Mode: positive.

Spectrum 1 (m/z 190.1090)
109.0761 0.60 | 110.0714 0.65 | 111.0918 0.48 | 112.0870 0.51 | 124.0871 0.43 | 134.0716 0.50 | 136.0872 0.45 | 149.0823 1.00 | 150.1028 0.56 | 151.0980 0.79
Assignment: Best ion formula, uncertain: C9H12N5+. Retention time: 456 s.
Peak formulas, by exact mass: 109.0761: C6H9N2+ loss of C3H3N3; 110.0714: C5H8N3+ loss of C4H4N2; 112.0870: C5H10N3+ loss of C4H2N2; 124.0871: C6H10N3+ loss of C3H2N2; 134.0716: C7H8N3+ loss of C2H4N2; 136.0872: C7H10N3+ loss of C2H2N2; 149.0823: C7H9N4+ loss of C2H3N; 150.1028: C8H12N3+ loss of CN2; 151.0980: C7H11N4+ loss of C2HN

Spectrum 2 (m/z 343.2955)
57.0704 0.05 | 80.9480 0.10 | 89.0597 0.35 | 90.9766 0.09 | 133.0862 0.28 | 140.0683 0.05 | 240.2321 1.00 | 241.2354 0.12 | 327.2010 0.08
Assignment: Best ion formula, uncertain: C19H39N2O3+. This ion alone may not settle the call. Retention time: 304 s.
Peak formulas, by exact mass: 57.0704: C4H9+; 240.2321: C15H30NO+ loss of C4H9NO2

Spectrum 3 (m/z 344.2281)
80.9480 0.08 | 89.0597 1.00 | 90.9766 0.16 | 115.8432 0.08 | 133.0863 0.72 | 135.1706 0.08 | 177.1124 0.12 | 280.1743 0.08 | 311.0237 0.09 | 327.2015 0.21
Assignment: Tentatively heptaethylene glycol, OCCOCCOCCOCCOCCOCCOCCO (C14H30O8, [M+NH4]+). This ion alone may not settle the call. Retention time: 196 s.
Peak formulas, by exact mass: 89.0597: C4H9O2+; 133.0863: C6H13O3+; 177.1124: C8H17O4+ loss of C6H17NO4; 327.2015: C14H31O8+ loss of NH3

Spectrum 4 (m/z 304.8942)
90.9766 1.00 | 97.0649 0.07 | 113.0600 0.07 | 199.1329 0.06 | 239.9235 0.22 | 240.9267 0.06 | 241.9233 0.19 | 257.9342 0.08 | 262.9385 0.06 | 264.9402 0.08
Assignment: Reads as inorganic or metal-containing ion. Retention time: 278 s.

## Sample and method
MS platform: Q Exactive
Study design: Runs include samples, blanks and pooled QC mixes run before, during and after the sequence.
Study: Laboratory UC Berkeley Metabolomics
